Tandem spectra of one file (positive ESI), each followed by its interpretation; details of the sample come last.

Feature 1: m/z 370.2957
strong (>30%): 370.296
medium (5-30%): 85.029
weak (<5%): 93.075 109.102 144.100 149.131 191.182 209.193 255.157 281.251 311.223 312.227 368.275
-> Best ion formula, uncertain: C21H40NO4+. This scan alone may not settle the call. Retention time: 7.3 min.
Assigned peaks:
  m/z 85.029 C4H5O2+
  m/z 311.223 C18H31O4+ (C3H9N lost)
  m/z 370.296 C21H40NO4+ (precursor)

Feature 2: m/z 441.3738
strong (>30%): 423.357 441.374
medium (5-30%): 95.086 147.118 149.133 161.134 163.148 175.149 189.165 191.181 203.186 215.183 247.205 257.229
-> The ion is C30H49O2+. Retention time: 9.1 min.

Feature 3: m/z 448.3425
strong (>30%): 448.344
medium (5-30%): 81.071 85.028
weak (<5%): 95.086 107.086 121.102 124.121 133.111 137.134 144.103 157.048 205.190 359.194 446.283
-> Best ion formula, uncertain: C27H46NO4+. Retention time: 8.4 min.

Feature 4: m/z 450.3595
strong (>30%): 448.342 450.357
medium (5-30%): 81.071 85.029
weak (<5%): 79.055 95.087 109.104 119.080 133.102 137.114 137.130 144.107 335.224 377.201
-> Best ion formula, uncertain: C27H48NO4+. Retention time: 8.4 min.

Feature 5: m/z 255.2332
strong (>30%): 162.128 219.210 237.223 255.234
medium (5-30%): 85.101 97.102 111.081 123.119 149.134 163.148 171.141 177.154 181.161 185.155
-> The ion is C16H31O2+. This scan alone may not settle the call. Retention time: 10.0 min.

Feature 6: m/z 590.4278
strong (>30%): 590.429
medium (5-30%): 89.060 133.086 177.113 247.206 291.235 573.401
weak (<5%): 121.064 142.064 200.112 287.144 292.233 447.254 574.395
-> Tentatively CCCCCCCCCc1ccc(OCCOCCOCCOCCOCCOCCOCCOCCO)cc1 (C31H56O9, [M+NH4]+). Retention time: 9.0 min.
Structure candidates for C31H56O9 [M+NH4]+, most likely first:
  CCCCCCCCCc1ccc(OCCOCCOCCOCCOCCOCCOCCOCCO)cc1, p=0.69
  none of these, p=0.31
Assigned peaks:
  m/z 247.206 C17H27O+
  m/z 287.144 C21H19O+
  m/z 573.401 C31H57O9+ (NH3 lost)
  m/z 574.395 C30H56NO9+ (CH4 lost)
  m/z 590.429 C31H60NO9+ (precursor)

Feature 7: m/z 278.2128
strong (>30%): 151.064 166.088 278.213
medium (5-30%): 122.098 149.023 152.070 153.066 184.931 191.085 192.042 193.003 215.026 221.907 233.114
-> [M+H]+ of C17H27NO2, probably 2-Ethylhexyl 4-(dimethylamino)benzoate, CCCCC(CC)COC(=O)c1ccc(N(C)C)cc1. Class: Benzene and substituted derivatives. This scan alone may not settle the call. Retention time: 10.0 min.
Structure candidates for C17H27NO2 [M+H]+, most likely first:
  2-Ethylhexyl 4-(dimethylamino)benzoate, CCCCC(CC)COC(=O)c1ccc(N(C)C)cc1, p=0.89
  none of these, p=0.11
Assigned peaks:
  m/z 151.064 C8H9NO2+•
  m/z 166.088 C9H12NO2+ from *OC(=O)c1ccc(N(C)C)cc1
  m/z 278.213 C17H28NO2+ (precursor)

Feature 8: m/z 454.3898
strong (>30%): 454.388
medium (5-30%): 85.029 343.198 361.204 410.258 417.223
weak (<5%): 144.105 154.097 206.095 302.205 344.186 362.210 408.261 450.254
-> Small ions: 85.029 C4H5O2+. Retention time: 9.6 min.

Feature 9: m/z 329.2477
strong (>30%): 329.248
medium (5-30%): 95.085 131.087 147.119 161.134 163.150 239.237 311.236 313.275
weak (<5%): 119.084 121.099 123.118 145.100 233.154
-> The ion is C22H33O2+. This scan alone may not settle the call. Retention time: 10.0 min.

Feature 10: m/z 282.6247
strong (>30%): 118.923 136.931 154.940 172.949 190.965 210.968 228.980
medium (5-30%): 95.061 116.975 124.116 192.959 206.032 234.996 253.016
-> Reads as inorganic or metal-containing ion. Retention time: 7.9 min.

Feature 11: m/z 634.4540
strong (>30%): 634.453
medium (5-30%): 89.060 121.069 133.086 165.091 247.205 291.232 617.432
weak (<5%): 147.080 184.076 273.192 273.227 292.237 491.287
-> [M+NH4]+ of C33H60O10; probably Nonoxynol-9, CCCCCCCCCc1ccc(OCCOCCOCCOCCOCCOCCOCCOCCOCCO)cc1 or a near isomer. Class: Phenol ethers. Retention time: 9.0 min.
Structure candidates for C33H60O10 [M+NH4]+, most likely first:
  Nonoxynol-9, CCCCCCCCCc1ccc(OCCOCCOCCOCCOCCOCCOCCOCCOCCO)cc1, p=0.30
  CCCCCCC(C)(C)c1ccc(OCCOCCOCCOCCOCCOCCOCCOCCOCCO)cc1, p=0.07
  CCC(C)CCC(CC)c1ccc(OCCOCCOCCOCCOCCOCCOCCOCCOCCO)cc1, p=0.06
  CCC(C)CC(C)(CC)c1ccc(OCCOCCOCCOCCOCCOCCOCCOCCOCCO)cc1, p=0.04
  none of these, p=0.53
Assigned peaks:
  m/z 89.060 C4H9O2+
  m/z 133.086 C6H13O3+
  m/z 165.091 C10H13O2+
  m/z 184.076 C12H10NO+
  m/z 291.232 C19H31O2+
  m/z 491.287 C24H43O10+ (C9H21N lost)
  m/z 617.432 C33H61O10+ (NH3 lost)
  m/z 634.453 C33H64NO10+ (precursor)

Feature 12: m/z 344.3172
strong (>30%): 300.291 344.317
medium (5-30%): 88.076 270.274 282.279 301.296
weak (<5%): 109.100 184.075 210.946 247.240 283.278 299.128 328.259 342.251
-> Best ion formula, uncertain: C20H42NO3+. This scan alone may not settle the call. Retention time: 8.0 min.
Assigned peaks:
  m/z 88.076 C4H10NO+
  m/z 282.279 C18H36NO+ (C2H6O2 lost)
  m/z 300.291 C18H38NO2+ (C2H4O lost)
  m/z 344.317 C20H42NO3+ (precursor)

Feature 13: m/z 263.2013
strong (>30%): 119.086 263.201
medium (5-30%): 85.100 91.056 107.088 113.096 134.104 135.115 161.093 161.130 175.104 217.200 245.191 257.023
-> The ion is C17H27O2+. Retention time: 7.5 min.

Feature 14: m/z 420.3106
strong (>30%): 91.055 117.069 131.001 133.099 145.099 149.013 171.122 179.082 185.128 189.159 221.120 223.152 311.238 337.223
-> Best ion formula, uncertain: C25H42NO4+. This scan alone may not settle the call. Some main peaks are unassigned, so the spectrum may be mixed. Retention time: 9.5 min.

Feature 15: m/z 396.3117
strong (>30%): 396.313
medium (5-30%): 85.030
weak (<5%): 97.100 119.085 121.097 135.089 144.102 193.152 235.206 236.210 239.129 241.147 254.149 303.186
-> Best ion formula, uncertain: C23H42NO4+. Retention time: 7.5 min.
Assigned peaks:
  m/z 85.030 C4H5O2+
  m/z 144.102 C7H14NO2+
  m/z 235.206 C16H27O+ (C7H15NO3 lost)
  m/z 239.129 C13H19O4+ (C10H23N lost)
  m/z 396.313 C23H42NO4+ (precursor)

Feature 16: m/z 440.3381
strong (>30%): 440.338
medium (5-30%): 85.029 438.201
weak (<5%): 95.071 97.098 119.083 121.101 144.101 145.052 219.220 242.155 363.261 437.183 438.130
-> Best ion formula, uncertain: C25H46NO5+. Retention time: 7.5 min.

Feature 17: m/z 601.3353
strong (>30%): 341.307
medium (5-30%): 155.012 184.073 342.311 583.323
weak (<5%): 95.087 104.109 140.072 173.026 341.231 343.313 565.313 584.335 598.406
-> Probably LPI 18:0, C27H53O12P, as [M+H]+. Retention time: 9.1 min.
Assigned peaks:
  m/z 155.012 C3H8O5P+
  m/z 184.073 C9H12O4+•
  m/z 341.307 C21H41O3+

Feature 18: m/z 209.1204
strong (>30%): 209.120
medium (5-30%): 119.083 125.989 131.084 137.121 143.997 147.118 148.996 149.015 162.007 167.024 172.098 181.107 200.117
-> Small ions: 147.118 C11H15+. Retention time: 9.6 min.

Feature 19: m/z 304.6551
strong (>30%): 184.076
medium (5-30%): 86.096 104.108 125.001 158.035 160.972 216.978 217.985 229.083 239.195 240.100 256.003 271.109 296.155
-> Small ions: 104.108 C5H14NO+, 86.096 C5H12N+. Possible markers: 104.108 (choline). Retention time: 8.2 min.

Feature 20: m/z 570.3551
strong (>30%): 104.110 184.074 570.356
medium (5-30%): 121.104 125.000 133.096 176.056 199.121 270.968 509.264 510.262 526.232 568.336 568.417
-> Probably LPC 22:5, C30H52NO7P, as [M+H]+. Retention time: 8.4 min.

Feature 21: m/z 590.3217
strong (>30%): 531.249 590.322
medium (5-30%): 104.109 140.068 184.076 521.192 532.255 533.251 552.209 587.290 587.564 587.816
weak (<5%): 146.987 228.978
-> Probably LPC 22:6, C30H50NO7P, as [M+Na]+. Retention time: 8.0 min.

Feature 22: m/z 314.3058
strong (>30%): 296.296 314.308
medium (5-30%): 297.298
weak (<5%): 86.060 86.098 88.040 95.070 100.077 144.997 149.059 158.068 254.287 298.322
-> C19H40NO2+; most likely C19H39NO2 as [M+H]+. No structure assigned. This scan alone may not settle the call. Retention time: 7.9 min.
Assigned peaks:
  m/z 296.296 C19H38NO+ (H2O lost)
  m/z 314.308 C19H40NO2+ (precursor)

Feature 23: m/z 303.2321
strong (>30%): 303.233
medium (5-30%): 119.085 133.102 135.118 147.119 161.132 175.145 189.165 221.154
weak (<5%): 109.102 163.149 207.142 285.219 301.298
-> The ion is C20H31O2+. Retention time: 9.6 min.

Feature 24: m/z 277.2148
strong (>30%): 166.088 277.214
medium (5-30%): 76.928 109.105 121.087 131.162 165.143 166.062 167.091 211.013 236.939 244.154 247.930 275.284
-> The ion is C16H30NaO2+. Another ion of the same compound would help confirm this. Some main peaks are unassigned, so the spectrum may be mixed. Retention time: 10.0 min.

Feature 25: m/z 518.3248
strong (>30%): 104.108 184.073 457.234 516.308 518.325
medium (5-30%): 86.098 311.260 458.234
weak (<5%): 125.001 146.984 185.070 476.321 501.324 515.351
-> C26H49NO7P+; most likely C26H48NO7P as [M+H]+. No structure assigned. Retention time: 7.7 min.

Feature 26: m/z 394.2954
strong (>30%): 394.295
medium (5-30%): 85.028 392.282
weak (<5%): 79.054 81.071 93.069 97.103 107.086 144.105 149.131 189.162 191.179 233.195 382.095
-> Best ion formula, uncertain: C23H40NO4+. Retention time: 7.3 min.
Assigned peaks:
  m/z 79.054 C6H7+
  m/z 81.071 C6H9+
  m/z 85.028 C4H5O2+
  m/z 93.069 C7H9+
  m/z 107.086 C8H11+
  m/z 394.295 C23H40NO4+ (precursor)

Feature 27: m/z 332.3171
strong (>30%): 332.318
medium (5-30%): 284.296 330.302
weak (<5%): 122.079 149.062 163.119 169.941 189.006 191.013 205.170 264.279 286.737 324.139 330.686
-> Best ion formula, uncertain: C19H42NO3+. Retention time: 7.8 min.
Assigned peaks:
  m/z 284.296 C18H38NO+ (CH4O2 lost)
  m/z 332.318 C19H42NO3+ (precursor)

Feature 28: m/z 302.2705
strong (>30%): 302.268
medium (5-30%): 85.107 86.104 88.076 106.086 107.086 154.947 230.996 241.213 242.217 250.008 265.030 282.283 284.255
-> Small ions: 106.086 C4H12NO2+, 88.076 C4H10NO+. Retention time: 7.6 min.

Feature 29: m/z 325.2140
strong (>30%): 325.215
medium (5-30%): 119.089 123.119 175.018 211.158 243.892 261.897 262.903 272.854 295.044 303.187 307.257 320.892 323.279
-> The ion is C20H30NaO2+. Another ion of the same compound would help confirm this. Retention time: 9.7 min.

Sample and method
Source: Mus musculus
MS platform: Bruker impact HD (Q-TOF)
This injection: time: embryonic day 17.5; material: placenta
Dataset: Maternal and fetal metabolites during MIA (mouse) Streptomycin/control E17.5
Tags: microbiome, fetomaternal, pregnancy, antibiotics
